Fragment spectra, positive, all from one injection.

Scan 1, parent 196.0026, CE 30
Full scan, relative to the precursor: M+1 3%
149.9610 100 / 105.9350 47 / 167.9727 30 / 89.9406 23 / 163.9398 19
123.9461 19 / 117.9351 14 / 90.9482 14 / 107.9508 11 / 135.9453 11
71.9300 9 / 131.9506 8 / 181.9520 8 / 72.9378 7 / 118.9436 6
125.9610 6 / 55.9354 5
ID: Reads as inorganic or metal-containing ion. tR 0.8 min.

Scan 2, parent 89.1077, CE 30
72.0817 100 C4H10N+ (loss of NH3) / 70.0662 6
ID: Likely formula C4H12N2 ([M+H]+, ion C4H13N2+). Class: Organonitrogen compounds. tR 1.0 min.
Structure candidates for C4H12N2 [M+H]+, most likely first: Putrescine, NCCCCN 0.21; 1,1-Dimethylethylenediamine, CN(C)CCN 0.05; N-Ethylethylenediamine, CCNCCN 0.03; none of these 0.71

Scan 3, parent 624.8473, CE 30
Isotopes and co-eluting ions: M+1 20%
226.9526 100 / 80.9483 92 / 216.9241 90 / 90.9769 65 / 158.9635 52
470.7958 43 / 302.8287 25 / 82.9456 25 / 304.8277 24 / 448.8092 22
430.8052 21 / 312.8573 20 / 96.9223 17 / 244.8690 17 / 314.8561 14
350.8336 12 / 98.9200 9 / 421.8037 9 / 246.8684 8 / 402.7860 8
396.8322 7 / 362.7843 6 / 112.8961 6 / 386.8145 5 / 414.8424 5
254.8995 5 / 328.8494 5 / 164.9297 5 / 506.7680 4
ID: Reads as inorganic or metal-containing ion. tR 1.1 min.

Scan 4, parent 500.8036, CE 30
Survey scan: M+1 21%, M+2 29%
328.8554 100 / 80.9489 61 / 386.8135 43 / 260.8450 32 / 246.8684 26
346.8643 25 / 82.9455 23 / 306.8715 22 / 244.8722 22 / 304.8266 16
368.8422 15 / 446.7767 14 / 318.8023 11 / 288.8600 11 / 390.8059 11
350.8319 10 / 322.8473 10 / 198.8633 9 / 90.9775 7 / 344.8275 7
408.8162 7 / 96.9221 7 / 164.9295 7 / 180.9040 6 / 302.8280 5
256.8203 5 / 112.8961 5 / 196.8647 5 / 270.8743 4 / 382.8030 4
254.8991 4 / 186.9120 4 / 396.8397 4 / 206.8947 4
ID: Reads as inorganic or metal-containing ion. tR 1.1 min.

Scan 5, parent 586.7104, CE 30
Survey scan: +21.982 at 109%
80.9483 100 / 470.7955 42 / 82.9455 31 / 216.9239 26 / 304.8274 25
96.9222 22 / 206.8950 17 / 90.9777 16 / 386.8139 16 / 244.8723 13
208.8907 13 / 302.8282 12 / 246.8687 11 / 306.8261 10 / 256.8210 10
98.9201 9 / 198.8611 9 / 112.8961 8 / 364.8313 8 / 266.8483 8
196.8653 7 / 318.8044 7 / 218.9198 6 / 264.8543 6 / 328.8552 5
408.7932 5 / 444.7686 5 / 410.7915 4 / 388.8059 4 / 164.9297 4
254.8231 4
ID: Reads as inorganic or metal-containing ion. tR 1.1 min.

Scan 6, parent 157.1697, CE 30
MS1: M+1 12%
157.1711 100 precursor / 140.1440 53 C9H18N+ (loss of NH3) / 110.0719 30 / 58.0660 27 C3H8N+ (loss of C6H13N) / 80.9483 8
96.9225 4 / 98.9200 3 / 111.0751 3 / 124.9377 2
ID: Ion formula probably C9H21N2+. This spectrum alone may not be enough to confirm it. tR 1.2 min.
Structure candidates for C9H20N2 [M+H]+, most likely first: 4-Amino-2,2,6,6-tetramethylpyridine, CC1(C)CC(N)CC(C)(C)N1 0.38; none of these 0.62

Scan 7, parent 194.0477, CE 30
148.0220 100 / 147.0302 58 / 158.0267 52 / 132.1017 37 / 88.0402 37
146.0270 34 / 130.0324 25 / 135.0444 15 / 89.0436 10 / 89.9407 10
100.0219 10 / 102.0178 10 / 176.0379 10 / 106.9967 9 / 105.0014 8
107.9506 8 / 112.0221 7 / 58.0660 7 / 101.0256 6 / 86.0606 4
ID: Ion formula probably C6H12NO4S+. tR 1.5 min.

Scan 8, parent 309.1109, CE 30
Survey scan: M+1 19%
76.0225 100 C2H6NS+ / 162.0218 87 / 118.0869 57 C5H12NO2+ / 179.0491 54 C5H11N2O3S+ / 72.0817 35 C4H10N+
130.0495 33 C5H8NO3+ / 233.0585 21 / 84.0455 20 C4H6NO+ / 144.0117 18 C5H6NO2S+ / 146.0272 13 C5H8NO2S+
267.8813 11 / 142.0324 8 C6H8NOS+ / 163.0260 8 / 116.0165 8 C4H6NOS+ / 225.0868 8 C10H13N2O4+ (loss of CH8O2S)
192.0338 8 C6H10NO4S+ / 215.0486 7 C8H11N2O3S+ (loss of C3H10O3) / 245.0619 6 / 285.8952 6 / 291.1238 6
295.8784 5 / 131.0540 5 / 77.0256 5 / 58.9956 5 C2H3S+ / 234.0616 4
78.0180 4 CH4NO3+ / 273.1089 4 C11H17N2O6+ (loss of H4S) / 208.0602 4 C10H10NO4+
ID: Ion formula probably C11H21N2O6S+. tR 1.6 min.

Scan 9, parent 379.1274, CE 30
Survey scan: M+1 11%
104.0171 100 C3H6NOS+ / 233.0590 31 C8H13N2O4S+ / 304.0968 23 C11H18N3O5S+ (loss of C2H5NO2) / 250.0859 19 C8H16N3O4S+ / 147.0582 15 C5H11N2OS+
130.0327 6 C5H8NOS+ / 129.0663 4 C5H9N2O2+
ID: Ion formula probably C13H23N4O7S+. tR 1.7 min.

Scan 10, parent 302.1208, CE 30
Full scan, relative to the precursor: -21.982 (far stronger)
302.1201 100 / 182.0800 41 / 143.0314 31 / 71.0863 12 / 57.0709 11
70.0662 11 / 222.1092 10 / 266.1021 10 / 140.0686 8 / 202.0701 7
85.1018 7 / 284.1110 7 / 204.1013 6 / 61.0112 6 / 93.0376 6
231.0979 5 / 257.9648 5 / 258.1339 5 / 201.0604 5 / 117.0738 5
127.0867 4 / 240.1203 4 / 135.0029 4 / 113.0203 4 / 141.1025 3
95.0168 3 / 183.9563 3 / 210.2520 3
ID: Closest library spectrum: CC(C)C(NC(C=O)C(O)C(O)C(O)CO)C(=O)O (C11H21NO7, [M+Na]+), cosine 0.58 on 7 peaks; too weak to name it. No formula scored well. Precursor loses H2O to 284.1110, 2 H2O to 266.1021, C6H10O5 to 140.0686. Low-mass fragments fit 141.1025 C7H13N2O+, 127.0867 C6H11N2O+, 85.1018 C6H13+, 71.0863 C5H11+. tR 1.8 min.

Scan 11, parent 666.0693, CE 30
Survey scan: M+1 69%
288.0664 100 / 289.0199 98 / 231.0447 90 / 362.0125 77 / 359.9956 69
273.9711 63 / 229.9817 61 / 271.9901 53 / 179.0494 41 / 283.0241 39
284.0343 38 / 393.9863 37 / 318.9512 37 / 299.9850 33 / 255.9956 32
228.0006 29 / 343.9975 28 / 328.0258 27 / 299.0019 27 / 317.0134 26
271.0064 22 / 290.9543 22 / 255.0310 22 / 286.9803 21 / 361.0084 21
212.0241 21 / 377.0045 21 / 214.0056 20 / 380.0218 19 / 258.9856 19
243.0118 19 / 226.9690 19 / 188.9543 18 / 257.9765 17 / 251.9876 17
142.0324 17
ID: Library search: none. No formula scored well. tR 2.1 min.

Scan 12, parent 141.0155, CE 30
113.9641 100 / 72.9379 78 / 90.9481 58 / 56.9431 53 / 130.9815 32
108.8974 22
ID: Reads as inorganic or metal-containing ion. tR 2.2 min.

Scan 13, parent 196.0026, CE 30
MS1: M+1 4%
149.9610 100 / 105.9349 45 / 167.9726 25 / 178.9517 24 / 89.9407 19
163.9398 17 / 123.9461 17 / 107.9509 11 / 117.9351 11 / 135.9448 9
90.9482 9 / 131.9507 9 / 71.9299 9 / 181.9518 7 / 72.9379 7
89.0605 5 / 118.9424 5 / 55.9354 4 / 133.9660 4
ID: Reads as inorganic or metal-containing ion. tR 2.4 min.

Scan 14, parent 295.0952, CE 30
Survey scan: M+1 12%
166.0544 100 C5H12NO3S+ / 226.8937 54 / 208.8815 47 / 74.0245 45 C2H4NO2+ / 236.8784 33
75.0271 28 C3H7S+ / 149.0267 27 C5H9O3S+ / 254.8881 27 / 231.0979 21 C9H15N2O5+ (loss of CH4OS) / 168.0657 20 C8H10NO3+
102.0552 18 C4H8NO2+ / 56.0506 16 C3H6N+ / 265.8676 15 / 267.8813 14 / 253.8799 13
219.8752 12 / 130.0509 11 C5H8NO3+ / 180.8881 10 / 218.8675 10 / 250.8910 10
232.0639 10 C9H14NO4S+ (loss of CH5NO2) / 190.8731 9 / 251.8890 8 / 213.0851 7 / 84.0454 7 C4H6NO+
51.9924 6 / 103.9026 6 / 187.1882 6 / 68.0536 6
ID: Tentatively gamma-Glutamyl-methionine sulfoxide, C[S+]([O-])CCC(NC(=O)CCC(N)C(=O)O)C(=O)O or a related isomer (C10H18N2O6S, [M+H]+). Class: Carboxylic acids and derivatives. tR 3.8 min.
Structure candidates for C10H18N2O6S [M+H]+, most likely first: gamma-Glutamyl-methionine sulfoxide, C[S+]([O-])CCC(NC(=O)CCC(N)C(=O)O)C(=O)O 0.36; none of these 0.64

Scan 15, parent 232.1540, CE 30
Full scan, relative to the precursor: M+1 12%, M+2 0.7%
85.0296 100 C4H5O2+ / 232.1544 57 precursor / 173.0810 29 C8H13O4+ (loss of C3H9N) / 60.0818 15 C3H10N+
ID: The ion is C11H22NO4+. Class: Fatty Acyls. This scan alone may not settle the call. tR 4.3 min.

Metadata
Source: Homo sapiens
MS platform: Agilent 6545 QTOF
Extract: 80% methanol
Material: breast cancer cells
Genotype: KDM2B knockdown (shKDM2B)
Strain: MDA-MB-231
Sample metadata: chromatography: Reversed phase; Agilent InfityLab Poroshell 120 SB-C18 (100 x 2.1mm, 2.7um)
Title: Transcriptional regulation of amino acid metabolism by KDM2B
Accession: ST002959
